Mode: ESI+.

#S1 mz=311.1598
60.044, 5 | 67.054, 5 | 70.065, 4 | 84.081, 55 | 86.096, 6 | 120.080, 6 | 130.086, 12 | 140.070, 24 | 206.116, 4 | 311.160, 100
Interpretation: Peaks explained: 140.070 C7H10NO2+, 130.086 C6H12NO2+, 120.080 C8H10N+, 86.096 C5H12N+, 84.081 C5H10N+, 60.044 C2H6NO+. Ion C15H23N2O5+, likely [M+H]+ of C15H22N2O5; structure open. Class: Carboxylic acids and derivatives. Elutes at 3.1 min.

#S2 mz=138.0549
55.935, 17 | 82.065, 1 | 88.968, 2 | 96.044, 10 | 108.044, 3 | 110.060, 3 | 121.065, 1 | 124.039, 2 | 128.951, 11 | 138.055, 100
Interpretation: Losses from the precursor: CO to 110.060, CH2O to 108.044, C2H2O to 96.044. Assigned ions: 110.060 C6H8NO+, 108.044 C6H6NO+, 96.044 C5H6NO+. The ion is C7H8NO2+. Elutes at 3.3 min.

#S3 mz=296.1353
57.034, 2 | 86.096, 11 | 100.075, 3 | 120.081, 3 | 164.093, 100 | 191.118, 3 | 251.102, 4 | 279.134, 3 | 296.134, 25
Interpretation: Losses from the precursor: C5H8O4 to 164.093. Peaks explained: 164.093 C7H10N5+, 86.096 C5H12N+. Tentatively N6,N6-Dimethyladenosine, CN(C)c1ncnc2c1ncn2C1OC(CO)C(O)C1O (C12H17N5O4, [M+H]+). Elutes at 3.2 min.
Chance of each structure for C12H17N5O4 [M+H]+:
  N6,N6-Dimethyladenosine, CN(C)c1ncnc2c1ncn2C1OC(CO)C(O)C1O, p=0.56
  other, p=0.44

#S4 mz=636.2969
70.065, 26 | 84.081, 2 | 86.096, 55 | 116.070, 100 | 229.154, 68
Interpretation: Tentative composition C26H43N7NaO10+. This ion alone may not settle the call. Elutes at 3.3 min.

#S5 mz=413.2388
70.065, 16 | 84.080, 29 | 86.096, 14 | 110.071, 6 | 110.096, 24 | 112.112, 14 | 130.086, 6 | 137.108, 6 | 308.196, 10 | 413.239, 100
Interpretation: Assigned ions: 308.196 C16H26N3O3+, 112.112 C7H14N+, 110.096 C7H12N+, 86.096 C5H12N+, 84.080 C5H10N+, 70.065 C4H8N+. Tentative composition C19H33N4O6+. Elutes at 3.2 min.

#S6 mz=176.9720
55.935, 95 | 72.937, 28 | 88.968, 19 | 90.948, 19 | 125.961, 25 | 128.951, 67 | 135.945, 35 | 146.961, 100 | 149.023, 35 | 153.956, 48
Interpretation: Reads as inorganic or metal-containing ion. Elutes at 3.0 min.

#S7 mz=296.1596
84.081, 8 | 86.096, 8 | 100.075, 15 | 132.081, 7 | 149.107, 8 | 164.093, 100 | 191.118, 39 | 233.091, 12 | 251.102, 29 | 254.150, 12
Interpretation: Losses from the precursor: C2H2O to 254.150, C2H7N to 251.102. Tentative composition C14H22N3O4+. A better scan would help confirm this. Elutes at 3.2 min.

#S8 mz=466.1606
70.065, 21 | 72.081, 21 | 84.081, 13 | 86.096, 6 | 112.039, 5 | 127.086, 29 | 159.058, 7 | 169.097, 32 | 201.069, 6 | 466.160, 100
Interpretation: Candidate ion formulas, none certain: C24H24N3O7+, score 0.82; C25H28N3O2S2+, score 0.10. Top candidate: [M+H]+ of C24H23N3O7. Under C24H24N3O7+: assigned ions: 169.097 C8H13N2O2+, 127.086 C6H11N2O+, 70.065 C4H8N+. Elutes at 3.3 min.

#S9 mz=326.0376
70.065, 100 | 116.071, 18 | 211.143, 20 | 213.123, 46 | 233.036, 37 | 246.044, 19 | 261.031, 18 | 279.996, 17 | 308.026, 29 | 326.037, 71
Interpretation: Losses from the precursor: H2O to 308.026, C2H6O to 279.996. [M+H]+ of C11H11N5O3S2, probably Urothion, CSc1c(C(O)CO)sc2nc3nc(N)[nH]c(=O)c3nc12. Elutes at 3.1 min.
Chance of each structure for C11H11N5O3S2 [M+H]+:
  Urothion, CSc1c(C(O)CO)sc2nc3nc(N)[nH]c(=O)c3nc12, p=0.71
  other, p=0.29

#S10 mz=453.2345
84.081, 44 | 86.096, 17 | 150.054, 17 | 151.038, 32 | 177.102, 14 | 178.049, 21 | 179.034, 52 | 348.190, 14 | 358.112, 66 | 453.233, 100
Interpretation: Low-mass fragments fit 86.096 C5H12N+, 84.081 C5H10N+. Elutes at 3.3 min.

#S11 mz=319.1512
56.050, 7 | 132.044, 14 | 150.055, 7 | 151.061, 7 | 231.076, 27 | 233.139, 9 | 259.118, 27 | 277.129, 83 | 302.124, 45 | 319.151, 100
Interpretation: Losses from the precursor: NH3 to 302.124. Tentative composition C14H19N6O3+. A better scan would help confirm this. Elutes at 3.3 min.

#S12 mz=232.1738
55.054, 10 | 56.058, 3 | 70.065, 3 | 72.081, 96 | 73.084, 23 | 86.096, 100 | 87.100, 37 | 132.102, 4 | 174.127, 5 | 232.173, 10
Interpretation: Tentatively ValylIsoleucine, CCC(C)C(NC(=O)C(N)C(C)C)C(=O)O or a related isomer (C11H22N2O3, [M+H]+). The selected precursor is its M+1 isotope peak. Elutes at 3.1 min.

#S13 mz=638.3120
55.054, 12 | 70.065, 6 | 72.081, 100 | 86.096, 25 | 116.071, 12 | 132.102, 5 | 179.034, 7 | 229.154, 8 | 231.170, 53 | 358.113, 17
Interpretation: Low-mass fragments fit 116.071 C5H10NO2+, 86.096 C5H12N+, 72.081 C4H10N+. Candidate ion formulas, none certain: C27H48N3O14+, score 0.24. Elutes at 3.3 min.

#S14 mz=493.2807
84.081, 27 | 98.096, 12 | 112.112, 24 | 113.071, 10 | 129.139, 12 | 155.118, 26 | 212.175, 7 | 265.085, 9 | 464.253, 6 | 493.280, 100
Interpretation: Fragments: 155.118 C8H15N2O+, 112.112 C7H14N+, 84.081 C5H10N+. Tentatively O=C1CC2NCCCNCCCCN(CCCN1)C(=O)C1c3c(cccc32)OC1c1ccc(O)cc1 or a related isomer (C28H36N4O4, [M+H]+). Elutes at 3.2 min.
Chance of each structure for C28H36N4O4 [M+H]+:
  O=C1C2c3cc(ccc3OC2c2ccc(O)cc2)C2CC(O)=NCCCN1CCCCNCCCN2, p=0.30
  O=C1CC2NCCCNCCCCN(CCCN1)C(=O)C1c3c(cccc32)OC1c1ccc(O)cc1, p=0.18
  O=C1CC2NCCCNCCCCN(CCCN1)C(=O)C=Cc1ccc(O)c(c1)Oc1ccc2cc1, p=0.08
  other, p=0.44

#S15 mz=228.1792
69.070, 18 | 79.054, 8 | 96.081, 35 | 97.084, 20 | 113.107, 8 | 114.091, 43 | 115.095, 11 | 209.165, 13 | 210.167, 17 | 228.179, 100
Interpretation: The ion is C12H23N2O2+. The selected precursor is its M+1 isotope peak. Elutes at 3.0 min.

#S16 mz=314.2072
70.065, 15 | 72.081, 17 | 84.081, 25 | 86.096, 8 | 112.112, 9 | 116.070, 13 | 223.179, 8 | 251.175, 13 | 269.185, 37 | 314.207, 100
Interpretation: Losses from the precursor: CH3NO to 269.185. The ion is C15H28N3O4+. A better scan would help confirm this. Elutes at 3.2 min.

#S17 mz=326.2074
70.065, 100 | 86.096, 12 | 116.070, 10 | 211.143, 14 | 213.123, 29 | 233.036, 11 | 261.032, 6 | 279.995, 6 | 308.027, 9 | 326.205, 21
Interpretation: Main product ions: 213.123 C10H17N2O3+, 211.143 C11H19N2O2+, 116.070 C5H10NO2+, 86.096 C5H12N+, 70.065 C4H8N+. Tentatively Ile-Pro-Pro, CCC(C)C(N)C(=O)N1CCCC1C(=O)N1CCCC1C(=O)O or a related isomer (C16H27N3O4, [M+H]+). Class: Polypeptides. Elutes at 3.2 min.
Chance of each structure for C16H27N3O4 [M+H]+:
  Ile-Pro-Pro, CCC(C)C(N)C(=O)N1CCCC1C(=O)N1CCCC1C(=O)O, p=0.54
  Leu-Pro-Pro, CC(C)CC(N)C(=O)N1CCCC1C(=O)N1CCCC1C(=O)O, p=0.13
  other, p=0.33

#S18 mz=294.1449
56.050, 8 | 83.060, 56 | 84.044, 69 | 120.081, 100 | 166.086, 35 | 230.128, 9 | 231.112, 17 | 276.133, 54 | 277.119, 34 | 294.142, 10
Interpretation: Losses from the precursor: NH3 to 277.119. Main product ions: 277.119 C14H17N2O4+, 276.133 C14H18N3O3+, 166.086 C9H12NO2+, 120.081 C8H10N+, 84.044 C4H6NO+, 83.060 C4H7N2+. Tentatively Gln-Phe, NC(=O)CCC(N)C(=O)NC(Cc1ccccc1)C(=O)O or a related isomer (C14H19N3O4, [M+H]+). Elutes at 2.9 min.
Chance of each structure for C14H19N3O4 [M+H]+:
  Gln-Phe, NC(=O)CCC(N)C(=O)NC(Cc1ccccc1)C(=O)O, p=0.69
  other, p=0.31

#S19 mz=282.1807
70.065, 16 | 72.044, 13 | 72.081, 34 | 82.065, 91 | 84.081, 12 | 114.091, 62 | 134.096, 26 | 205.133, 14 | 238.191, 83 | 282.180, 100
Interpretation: Losses from the precursor: CO2 to 238.191. Tentative composition C14H24N3O3+. A better scan would help confirm this. Elutes at 3.3 min.

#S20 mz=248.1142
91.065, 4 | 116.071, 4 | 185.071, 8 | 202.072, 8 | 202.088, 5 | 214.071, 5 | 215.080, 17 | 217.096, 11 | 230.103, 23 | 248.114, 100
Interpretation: Losses from the precursor: H2O to 230.103, C2H6O to 202.072. Ion C11H14N5O2+, likely [M+H]+ of C11H13N5O2; structure open. Elutes at 3.0 min.
Chance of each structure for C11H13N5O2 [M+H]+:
  CC(CO)c1cn2c3nc[nH]c3c(=O)n(C)c2n1 (in silico), p=0.17
  other, p=0.83

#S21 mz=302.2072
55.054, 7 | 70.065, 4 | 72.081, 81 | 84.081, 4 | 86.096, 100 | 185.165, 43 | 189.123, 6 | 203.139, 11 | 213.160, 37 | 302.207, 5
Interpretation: Tentatively Ile-Val-Ala, CCC(C)C(N)C(=O)NC(C(=O)NC(C)C(=O)O)C(C)C or a related isomer (C14H27N3O4, [M+H]+). Class: Polypeptides. Elutes at 3.2 min.
Chance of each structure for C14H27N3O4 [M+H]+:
  Ile-Val-Ala, CCC(C)C(N)C(=O)NC(C(=O)NC(C)C(=O)O)C(C)C, p=0.24
  Val-Ile-Ala, CCC(C)C(NC(=O)C(N)C(C)C)C(=O)NC(C)C(=O)O, p=0.04
  Leu-Val-Ala, CC(C)CC(N)C(=O)NC(C(=O)NC(C)C(=O)O)C(C)C, p=0.03
  other, p=0.69

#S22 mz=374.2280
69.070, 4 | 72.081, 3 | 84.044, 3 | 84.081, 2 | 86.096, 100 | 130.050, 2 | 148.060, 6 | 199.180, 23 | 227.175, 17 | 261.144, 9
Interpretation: Main product ions: 199.180 C11H23N2O+, 86.096 C5H12N+. Tentatively Ile-Ile-Glu, CCC(C)C(N)C(=O)NC(C(=O)NC(CCC(=O)O)C(=O)O)C(C)CC or a related isomer (C17H31N3O6, [M+H]+). Elutes at 3.4 min.
Chance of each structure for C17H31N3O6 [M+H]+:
  Ile-Ile-Glu, CCC(C)C(N)C(=O)NC(C(=O)NC(CCC(=O)O)C(=O)O)C(C)CC, p=0.17
  Leu-Leu-Glu, CC(C)CC(N)C(=O)NC(CC(C)C)C(=O)NC(CCC(=O)O)C(=O)O, p=0.10
  Ile-Leu-Glu, CCC(C)C(N)C(=O)NC(CC(C)C)C(=O)NC(CCC(=O)O)C(=O)O, p=0.07
  Leu-Ile-Glu, CCC(C)C(NC(=O)C(N)CC(C)C)C(=O)NC(CCC(=O)O)C(=O)O, p=0.05
  other, p=0.61

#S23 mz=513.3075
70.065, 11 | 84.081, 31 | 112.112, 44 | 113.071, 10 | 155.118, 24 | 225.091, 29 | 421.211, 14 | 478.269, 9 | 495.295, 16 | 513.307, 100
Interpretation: Low-mass fragments fit 155.118 C8H15N2O+, 112.112 C7H14N+, 84.081 C5H10N+. Candidate ion formulas, none certain: C28H41N4O5+, score 0.16. Elutes at 3.1 min.

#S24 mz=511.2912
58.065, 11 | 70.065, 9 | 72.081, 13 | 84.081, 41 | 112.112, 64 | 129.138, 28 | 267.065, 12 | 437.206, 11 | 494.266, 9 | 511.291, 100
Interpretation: Losses from the precursor: NH3 to 494.266. Tentative composition C28H39N4O5+. This ion alone may not settle the call. Elutes at 3.2 min.

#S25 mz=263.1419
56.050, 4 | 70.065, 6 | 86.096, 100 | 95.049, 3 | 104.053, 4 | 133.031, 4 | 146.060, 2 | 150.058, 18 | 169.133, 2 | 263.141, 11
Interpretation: Assigned ions: 150.058 C5H12NO2S+, 104.053 C4H10NS+, 86.096 C5H12N+, 70.065 C4H8N+, 56.050 C3H6N+. Ion C11H23N2O3S+, likely [M+H]+ of C11H22N2O3S; structure open. Elutes at 3.3 min.
Chance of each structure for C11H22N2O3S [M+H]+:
  Leu-met, CSCCC(NC(=O)C(N)CC(C)C)C(=O)O, p=0.17
  H-Ile-Met-OH, CCC(C)C(N)C(=O)NC(CCSC)C(=O)O, p=0.07
  other, p=0.76

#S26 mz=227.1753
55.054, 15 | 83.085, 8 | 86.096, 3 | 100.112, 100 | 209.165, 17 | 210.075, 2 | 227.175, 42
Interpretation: Losses from the precursor: H2O to 209.165. Main product ions: 209.165 C12H21N2O+, 100.112 C6H14N+. Tentative composition C12H23N2O2+. Elutes at 3.4 min.

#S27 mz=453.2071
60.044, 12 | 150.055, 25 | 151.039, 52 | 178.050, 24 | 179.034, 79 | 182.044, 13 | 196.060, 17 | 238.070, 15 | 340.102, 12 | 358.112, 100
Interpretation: Fragments: 358.112 C15H20NO9+, 179.034 C9H7O4+. Tentative composition C18H33N2O11+. Elutes at 3.3 min.

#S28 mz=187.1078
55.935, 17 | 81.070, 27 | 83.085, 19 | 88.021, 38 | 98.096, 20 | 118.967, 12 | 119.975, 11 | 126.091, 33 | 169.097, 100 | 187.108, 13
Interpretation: Losses from the precursor: H2O to 169.097. Main product ions: 169.097 C8H13N2O2+, 126.091 C7H12NO+, 98.096 C6H12N+, 83.085 C6H11+, 81.070 C6H9+. Ion C8H15N2O3+, likely [M+H]+ of C8H14N2O3; structure open. Elutes at 3.0 min.
Chance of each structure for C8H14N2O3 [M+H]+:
  4-(5-methyl-2-oxoimidazolidin-4-yl)butanoic acid, CC1NC(=O)NC1CCCC(=O)O, p=0.35
  5-(2-oxoimidazolidin-4-yl)pentanoic acid, O=C(O)CCCCC1CNC(=O)N1, p=0.04
  other, p=0.61

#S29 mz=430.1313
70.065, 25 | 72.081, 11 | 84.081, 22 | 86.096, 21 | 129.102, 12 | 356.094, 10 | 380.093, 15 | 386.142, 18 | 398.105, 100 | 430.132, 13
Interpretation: Losses from the precursor: CH4O to 398.105, CO2 to 386.142. Ion C16H25NNaO11+, likely [M+Na]+ of C16H25NO11; structure open. This ion alone may not settle the call. Elutes at 3.3 min.

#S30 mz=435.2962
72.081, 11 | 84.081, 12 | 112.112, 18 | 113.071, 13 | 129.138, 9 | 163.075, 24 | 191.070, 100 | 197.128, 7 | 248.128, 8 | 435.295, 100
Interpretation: Low-mass fragments fit 113.071 C5H9N2O+, 112.112 C7H14N+, 84.081 C5H10N+. Candidate ion formulas, none certain: C23H39N4O4+, score 0.56. Top candidate: [M+H]+ of C23H38N4O4. Elutes at 3.1 min.

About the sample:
Organism: Mus musculus
Instrument: Q Exactive
Preparation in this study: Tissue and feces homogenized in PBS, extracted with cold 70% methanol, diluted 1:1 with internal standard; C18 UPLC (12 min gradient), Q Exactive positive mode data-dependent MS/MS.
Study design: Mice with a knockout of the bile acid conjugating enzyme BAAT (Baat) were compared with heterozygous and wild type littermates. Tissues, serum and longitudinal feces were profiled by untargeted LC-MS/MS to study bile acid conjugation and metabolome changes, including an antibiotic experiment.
Genotype: heterozygous Baat knockout
Material: feces
Extract: 70% methanol
Data set: BAAT knockout mouse metabolome
Tags: Mouse, bile acid, BAAT
